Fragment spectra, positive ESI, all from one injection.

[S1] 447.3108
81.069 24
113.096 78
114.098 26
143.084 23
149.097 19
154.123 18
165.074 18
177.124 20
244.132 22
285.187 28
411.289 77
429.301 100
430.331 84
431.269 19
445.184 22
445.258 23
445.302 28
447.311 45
The ion is C27H43O5+. RT 3.7 min.

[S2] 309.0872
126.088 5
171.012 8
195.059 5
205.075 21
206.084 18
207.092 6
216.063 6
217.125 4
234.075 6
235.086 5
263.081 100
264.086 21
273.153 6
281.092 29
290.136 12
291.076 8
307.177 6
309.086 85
Likely formula C17H12N2O4 ([M+H]+, ion C17H13N2O4+). Estimated probability 0.86. RT 3.7 min.
Annotated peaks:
- m/z 309.086 C17H13N2O4+ precursor
- m/z 291.076 C17H11N2O3+ (loss of H2O)
- m/z 281.092 C16H13N2O3+ (loss of CO)
- m/z 263.081 C16H11N2O2+ (loss of CH2O2)
- m/z 235.086 C15H11N2O+ (loss of C2H2O3)
- m/z 206.084 C14H10N2+•
- m/z 205.075 C14H9N2+ (loss of C3H4O4)
Ranked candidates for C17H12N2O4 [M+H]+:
- Flazin, O=C(O)c1cc2c([nH]c3ccccc32)c(-c2ccc(CO)o2)n1 0.47
- something else 0.53

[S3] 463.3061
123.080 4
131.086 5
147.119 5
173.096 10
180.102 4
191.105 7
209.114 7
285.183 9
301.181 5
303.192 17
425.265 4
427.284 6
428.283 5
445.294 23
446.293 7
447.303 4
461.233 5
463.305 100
Tentative composition C27H43O6+. RT 3.7 min.

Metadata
Organism or sample type: Homo sapiens
Acquired on: maXis impact HD
Material: stool (fecal swab)
Extract: 90% ethanol-water
Method: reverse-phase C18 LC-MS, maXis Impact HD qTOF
Study: American Gut Phase 1 - Metabolomics
Tags: human, stool, fecal, metabolome
